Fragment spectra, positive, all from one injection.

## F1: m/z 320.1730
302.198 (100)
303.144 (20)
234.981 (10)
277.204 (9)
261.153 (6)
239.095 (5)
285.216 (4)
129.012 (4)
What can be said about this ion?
Ion formula probably C18H23N3NaO+. This ion alone may not settle the call. Some main peaks are unassigned, so the spectrum may be mixed. Eluted at 2.8 min.

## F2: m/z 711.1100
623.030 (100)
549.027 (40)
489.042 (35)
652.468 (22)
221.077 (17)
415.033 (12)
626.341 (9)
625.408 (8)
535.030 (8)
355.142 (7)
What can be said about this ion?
Likely siloxane background ion. A better scan would help confirm this. Eluted at 13.6 min.

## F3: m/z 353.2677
261.221 (100) = C18H29O+
353.269 (22) = precursor
243.211 (14) = C18H27+
135.117 (11) = C10H15+
173.133 (11) = C13H17+
149.132 (10) = C11H17+
109.101 (10) = C8H13+
123.117 (9) = C9H15+
95.085 (9) = C7H11+
163.148 (8) = C12H19+
What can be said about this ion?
Tentatively the lipid MG 18:3 (C21H36O4, [M+H]+). Eluted at 7.6 min.

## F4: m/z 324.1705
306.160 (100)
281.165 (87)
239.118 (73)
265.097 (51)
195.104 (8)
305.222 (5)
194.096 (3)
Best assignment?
Losses from the precursor: H2O to 306.160, HNCO to 281.165, C3H9N to 265.097. Tentative formulas, best first: C19H22N3O2+, score 0.85. If right, neutral C19H21N3O2, [M+H]+. Under C19H22N3O2+: main product ions: 306.160 C19H20N3O+, 281.165 C18H21N2O+, 265.097 C16H13N2O2+, 239.118 C15H15N2O+. Eluted at 3.1 min.

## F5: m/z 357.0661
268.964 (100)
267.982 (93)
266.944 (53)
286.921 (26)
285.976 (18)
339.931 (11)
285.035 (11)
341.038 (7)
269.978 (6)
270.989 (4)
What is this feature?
Likely inorganic or metal-containing ion. Eluted at 8.6 min.

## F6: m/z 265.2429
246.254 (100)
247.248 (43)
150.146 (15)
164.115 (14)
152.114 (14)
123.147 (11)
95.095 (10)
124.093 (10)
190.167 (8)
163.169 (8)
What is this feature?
Ion formula probably C18H31O+. What was isolated is the M+2 isotope of that ion. Eluted at 8.3 min.

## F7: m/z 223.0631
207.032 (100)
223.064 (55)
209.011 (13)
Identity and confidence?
Likely siloxane background ion. Eluted at 10.2 min.

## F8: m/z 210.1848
210.185 (100) = precursor
193.159 (32) = C13H21O+
175.148 (21) = C13H19+
100.112 (5) = C6H14N+
151.148 (4) = C11H19+
182.190 (4) = C12H24N+
95.085 (4) = C7H11+
109.101 (3) = C8H13+
139.123 (2)
114.091 (2) = C6H12NO+
What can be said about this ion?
Tentatively the lipid FA 13:2 amide (C13H23NO, [M+H]+). Eluted at 8.3 min.

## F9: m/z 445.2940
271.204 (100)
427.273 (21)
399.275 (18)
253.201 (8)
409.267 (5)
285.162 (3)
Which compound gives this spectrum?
Ion formula C27H41O5+; adduct and structure open. A better scan would help confirm this. Eluted at 3.8 min.

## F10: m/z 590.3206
531.248 (100) = C27H41NaO7P+
104.107 (37) = C5H14NO+
532.250 (12)
146.982 (11) = C2H5NaO4P+
407.256 (5)
385.274 (3)
What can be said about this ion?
Tentatively the lipid LPC 22:6 (C30H50NO7P, [M+Na]+). Eluted at 6.4 min.

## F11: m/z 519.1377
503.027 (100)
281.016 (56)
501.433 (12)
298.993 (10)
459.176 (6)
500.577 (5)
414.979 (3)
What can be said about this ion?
Likely siloxane background ion. A better scan would help confirm this. Eluted at 8.7 min.

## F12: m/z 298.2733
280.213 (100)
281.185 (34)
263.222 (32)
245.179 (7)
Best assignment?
Ion formula C18H36NO2+; adduct and structure open. A better scan would help confirm this. Some main peaks are unassigned, so the spectrum may be mixed. Eluted at 7.0 min.

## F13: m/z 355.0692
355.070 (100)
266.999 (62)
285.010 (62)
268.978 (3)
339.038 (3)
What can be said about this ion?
Likely siloxane background ion. Eluted at 7.3 min.

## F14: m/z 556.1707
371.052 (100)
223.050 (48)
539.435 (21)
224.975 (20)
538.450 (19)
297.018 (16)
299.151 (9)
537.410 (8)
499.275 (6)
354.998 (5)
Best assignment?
Tentative formulas, best first: C25H31N3NaO8S+, score 0.11. Eluted at 11.3 min.

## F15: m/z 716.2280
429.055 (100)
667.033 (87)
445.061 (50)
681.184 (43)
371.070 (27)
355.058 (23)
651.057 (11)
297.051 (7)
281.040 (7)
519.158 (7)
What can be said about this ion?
Likely siloxane background ion. A better scan would help confirm this. Eluted at 15.0 min.

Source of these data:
Sample origin: Homo sapiens
Study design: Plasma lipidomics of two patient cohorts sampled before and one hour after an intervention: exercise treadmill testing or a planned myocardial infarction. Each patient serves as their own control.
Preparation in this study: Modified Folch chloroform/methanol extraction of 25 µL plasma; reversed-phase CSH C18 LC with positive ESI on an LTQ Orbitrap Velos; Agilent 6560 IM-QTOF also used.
Extract: modified Folch chloroform/methanol
Method: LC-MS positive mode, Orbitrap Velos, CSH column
Material: plasma
Study: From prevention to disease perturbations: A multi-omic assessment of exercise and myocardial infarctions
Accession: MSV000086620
